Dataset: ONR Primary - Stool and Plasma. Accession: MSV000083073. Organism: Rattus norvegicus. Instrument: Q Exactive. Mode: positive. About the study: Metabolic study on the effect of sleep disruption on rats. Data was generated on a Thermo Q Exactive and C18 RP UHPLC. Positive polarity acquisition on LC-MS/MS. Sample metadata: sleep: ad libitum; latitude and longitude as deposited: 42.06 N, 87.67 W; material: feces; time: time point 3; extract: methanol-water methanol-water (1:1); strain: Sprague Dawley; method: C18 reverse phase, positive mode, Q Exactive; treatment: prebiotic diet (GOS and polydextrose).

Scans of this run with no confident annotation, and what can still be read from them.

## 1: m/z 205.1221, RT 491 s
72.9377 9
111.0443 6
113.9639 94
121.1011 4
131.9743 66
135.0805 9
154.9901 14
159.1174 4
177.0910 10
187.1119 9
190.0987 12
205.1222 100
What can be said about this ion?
Likely inorganic or metal-containing ion. Confidence 0.80.

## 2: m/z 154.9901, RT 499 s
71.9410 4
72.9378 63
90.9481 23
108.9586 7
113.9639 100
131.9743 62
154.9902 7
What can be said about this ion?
Likely inorganic or metal-containing ion. Confidence 0.80.

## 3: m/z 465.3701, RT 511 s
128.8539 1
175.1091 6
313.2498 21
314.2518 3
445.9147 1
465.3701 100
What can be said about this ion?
Ion C30H50NaO2+, likely [M+Na]+ of C30H50O2; structure open. Likely class: Prenol lipids. Confidence 0.88.
Peak assignments: 175.1091 C10H16NaO+; 313.2498 C20H34NaO+; 465.3701 C30H50NaO2+ (precursor)

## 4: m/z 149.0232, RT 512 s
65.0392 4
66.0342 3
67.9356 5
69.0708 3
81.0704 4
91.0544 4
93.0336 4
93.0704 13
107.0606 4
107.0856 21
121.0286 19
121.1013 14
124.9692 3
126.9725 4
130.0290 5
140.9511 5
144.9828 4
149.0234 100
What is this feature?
Ion formula probably C8H5O3+.

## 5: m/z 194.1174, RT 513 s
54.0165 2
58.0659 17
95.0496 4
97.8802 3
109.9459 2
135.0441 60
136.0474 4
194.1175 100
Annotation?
Ion formula probably C11H16NO2+. Confidence 0.66.
Chance of each structure for C11H16NO2 [M]+: (3-carboxyphenyl)methyl-trimethylazanium, C[N+](C)(C)Cc1cccc(C(=O)O)c1 0.47; (4-carboxyphenyl)methyl-trimethylazanium, C[N+](C)(C)Cc1ccc(C(=O)O)cc1 0.05; other 0.48
Peak assignments: 58.0659 C3H8N+; 95.0496 C6H7O+; 135.0441 C8H7O2+; 194.1175 C11H16NO2+ (precursor)

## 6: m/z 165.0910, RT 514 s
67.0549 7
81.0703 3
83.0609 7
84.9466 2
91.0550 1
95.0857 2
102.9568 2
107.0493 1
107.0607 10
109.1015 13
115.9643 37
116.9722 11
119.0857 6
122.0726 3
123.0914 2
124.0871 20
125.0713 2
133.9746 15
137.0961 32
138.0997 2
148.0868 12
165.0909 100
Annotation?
Ion formula probably C10H13O2+.

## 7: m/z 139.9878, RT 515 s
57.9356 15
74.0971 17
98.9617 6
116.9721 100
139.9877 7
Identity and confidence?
Likely inorganic or metal-containing ion. Confidence 0.80.

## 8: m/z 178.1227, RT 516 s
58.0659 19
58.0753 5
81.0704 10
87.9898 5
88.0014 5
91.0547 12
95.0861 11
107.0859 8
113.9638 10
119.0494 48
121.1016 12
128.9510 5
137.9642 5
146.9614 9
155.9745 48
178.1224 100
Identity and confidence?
Ion C11H16NO+, likely [M]+ of C11H16NO; structure open. Confidence 0.85.
Chance of each structure for C11H16NO [M]+: (2-formylphenyl)methyl-trimethylazanium, C[N+](C)(C)Cc1ccccc1C=O 0.35; trimethyl(phenacyl)azanium, C[N+](C)(C)CC(=O)c1ccccc1 0.14; (3-formylphenyl)methyl-trimethylazanium, C[N+](C)(C)Cc1cccc(C=O)c1 0.12; (4-formylphenyl)methyl-trimethylazanium, C[N+](C)(C)Cc1ccc(C=O)cc1 0.10; other 0.29
Peak assignments: 58.0659 C3H8N+; 81.0704 C6H9+; 91.0547 C7H7+; 95.0861 C7H11+; 107.0859 C8H11+; 119.0494 C8H7O+; 121.1016 C9H13+; 178.1224 C11H16NO+ (precursor)

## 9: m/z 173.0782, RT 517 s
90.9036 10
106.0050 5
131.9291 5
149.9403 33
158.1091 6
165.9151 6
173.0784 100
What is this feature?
Likely inorganic or metal-containing ion. Confidence 0.80.

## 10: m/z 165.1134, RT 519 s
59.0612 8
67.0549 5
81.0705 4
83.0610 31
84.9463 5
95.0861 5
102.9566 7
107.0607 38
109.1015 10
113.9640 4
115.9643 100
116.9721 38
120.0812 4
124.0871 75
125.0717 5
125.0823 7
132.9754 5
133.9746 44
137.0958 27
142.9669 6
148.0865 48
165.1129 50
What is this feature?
Ion formula probably C8H13N4+. Confidence 0.88.
Peak assignments: 59.0612 C2H7N2+; 67.0549 C5H7+; 83.0610 C4H7N2+; 107.0607 C6H7N2+; 124.0871 C6H10N3+; 125.0823 C5H9N4+; 137.0958 C7H11N3+•; 148.0865 C8H10N3+; 165.1129 C8H13N4+ (precursor)

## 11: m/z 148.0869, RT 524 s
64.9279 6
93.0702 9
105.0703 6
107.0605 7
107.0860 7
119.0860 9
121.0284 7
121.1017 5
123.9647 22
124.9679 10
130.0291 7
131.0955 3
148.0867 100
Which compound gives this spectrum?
Ion formula probably C8H10N3+. This scan alone may not settle the call.

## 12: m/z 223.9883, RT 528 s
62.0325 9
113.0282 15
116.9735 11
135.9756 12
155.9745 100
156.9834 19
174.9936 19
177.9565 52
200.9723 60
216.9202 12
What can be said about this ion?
Likely inorganic or metal-containing ion. Confidence 0.80.

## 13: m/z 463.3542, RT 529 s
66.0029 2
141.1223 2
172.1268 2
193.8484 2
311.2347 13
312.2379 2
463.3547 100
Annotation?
Ion formula probably C30H48NaO2+. Confidence 0.62.
Peak assignments: 311.2347 C20H32NaO+; 463.3547 C30H48NaO2+ (precursor)

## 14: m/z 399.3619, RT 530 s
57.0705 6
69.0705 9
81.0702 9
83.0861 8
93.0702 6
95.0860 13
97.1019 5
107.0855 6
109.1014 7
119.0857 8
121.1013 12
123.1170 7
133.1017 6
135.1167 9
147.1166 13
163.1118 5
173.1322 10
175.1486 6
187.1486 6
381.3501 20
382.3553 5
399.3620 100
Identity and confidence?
Ion formula C28H47O+; adduct and structure open. Likely class: Steroids and steroid derivatives. Confidence 1.00.
Chance of each structure for C28H46O [M+H]+: CC(C)CCCC(C)C1CCC2C3=CC(=O)C4CC(C)CCC4(C)C3CCC21C 0.20; 4alpha-methyl-5alpha-cholest-7-en-3-one, CC(C)CCCC(C)C1CCC2C3=CCC4C(C)C(=O)CCC4(C)C3CCC21C 0.06; C=C1CCC(O)CC1=C(C)C=C1CCCC2(C)C1CCC2C(C)CCCC(C)C 0.04; CC(C)CCCC(C)C1CCC2C3CC(=O)C45CC4CCCC5(C)C3CCC12C 0.04; other 0.66
Peak assignments: 57.0705 C4H9+; 69.0705 C5H9+; 81.0702 C6H9+; 83.0861 C6H11+; 93.0702 C7H9+; 95.0860 C7H11+; 97.1019 C7H13+; 107.0855 C8H11+; 109.1014 C8H13+; 119.0857 C9H11+; 121.1013 C9H13+; 123.1170 C9H15+; 133.1017 C10H13+; 135.1167 C10H15+; 147.1166 C11H15+; 163.1118 C11H15O+; 173.1322 C13H17+; 175.1486 C13H19+; 187.1486 C14H19+; 399.3620 C28H47O+ (precursor)

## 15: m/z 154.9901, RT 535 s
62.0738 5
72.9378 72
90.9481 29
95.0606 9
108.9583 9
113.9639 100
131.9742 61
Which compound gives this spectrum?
Likely inorganic or metal-containing ion. Confidence 0.80.

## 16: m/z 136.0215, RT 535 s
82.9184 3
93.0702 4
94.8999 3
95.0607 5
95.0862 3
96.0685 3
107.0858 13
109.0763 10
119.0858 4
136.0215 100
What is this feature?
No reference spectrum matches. No formula scored well.

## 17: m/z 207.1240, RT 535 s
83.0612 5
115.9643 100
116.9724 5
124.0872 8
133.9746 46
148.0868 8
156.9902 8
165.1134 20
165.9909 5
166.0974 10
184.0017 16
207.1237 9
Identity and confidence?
Ion formula C10H15N4O+; adduct and structure open. This ion alone may not settle the call. Some main peaks are unassigned, so the spectrum may be mixed.

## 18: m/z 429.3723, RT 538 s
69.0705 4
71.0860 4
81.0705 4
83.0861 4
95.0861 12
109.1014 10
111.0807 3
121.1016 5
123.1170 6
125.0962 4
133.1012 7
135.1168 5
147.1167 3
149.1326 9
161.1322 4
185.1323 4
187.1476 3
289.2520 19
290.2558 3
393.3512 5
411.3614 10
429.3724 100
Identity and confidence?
Ion C29H49O2+, likely [M+H]+ of C29H48O2; structure open. Likely class: Steroids and steroid derivatives. Confidence 0.89.
Peak assignments: 69.0705 C5H9+; 71.0860 C5H11+; 81.0705 C6H9+; 83.0861 C6H11+; 95.0861 C7H11+; 109.1014 C8H13+; 111.0807 C7H11O+; 121.1016 C9H13+; 123.1170 C9H15+; 125.0962 C8H13O+; 133.1012 C10H13+; 135.1168 C10H15+; 147.1167 C11H15+; 149.1326 C11H17+; 161.1322 C12H17+; 185.1323 C14H17+; 187.1476 C14H19+; 393.3512 C29H45+; 429.3724 C29H49O2+ (precursor)

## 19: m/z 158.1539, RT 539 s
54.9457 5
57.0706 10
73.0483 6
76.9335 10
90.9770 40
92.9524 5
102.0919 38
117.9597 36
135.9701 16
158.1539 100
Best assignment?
Ion C9H20NO+, likely [M+H]+ of C9H19NO; structure open.

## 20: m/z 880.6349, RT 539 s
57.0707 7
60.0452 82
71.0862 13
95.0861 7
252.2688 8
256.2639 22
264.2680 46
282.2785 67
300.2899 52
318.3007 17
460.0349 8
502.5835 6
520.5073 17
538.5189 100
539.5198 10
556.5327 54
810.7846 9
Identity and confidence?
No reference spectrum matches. No formula scored well. Neutral losses: C12H20O10 to 556.5327. Small ions: 95.0861 C7H11+.

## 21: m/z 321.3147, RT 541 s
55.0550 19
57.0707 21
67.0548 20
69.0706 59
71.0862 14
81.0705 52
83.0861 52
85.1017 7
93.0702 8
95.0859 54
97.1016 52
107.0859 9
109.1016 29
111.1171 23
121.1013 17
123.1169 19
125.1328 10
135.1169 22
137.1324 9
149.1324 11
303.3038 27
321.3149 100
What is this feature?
Ion C22H41O+, likely [M+H-H2O]+ of C22H42O2; structure open. Likely class: Fatty Acyls. Confidence 0.86.
Peak assignments: 55.0550 C4H7+; 57.0707 C4H9+; 67.0548 C5H7+; 69.0706 C5H9+; 71.0862 C5H11+; 81.0705 C6H9+; 83.0861 C6H11+; 85.1017 C6H13+; 93.0702 C7H9+; 95.0859 C7H11+; 97.1016 C7H13+; 107.0859 C8H11+; 109.1016 C8H13+; 111.1171 C8H15+; 121.1013 C9H13+; 123.1169 C9H15+; 125.1328 C9H17+; 135.1169 C10H15+; 137.1324 C10H17+; 149.1324 C11H17+; 321.3149 C22H41O+ (precursor)

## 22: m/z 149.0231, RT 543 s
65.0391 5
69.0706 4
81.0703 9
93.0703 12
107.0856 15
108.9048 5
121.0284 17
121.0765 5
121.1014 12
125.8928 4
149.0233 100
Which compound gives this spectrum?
Ion formula C8H5O3+; adduct and structure open.
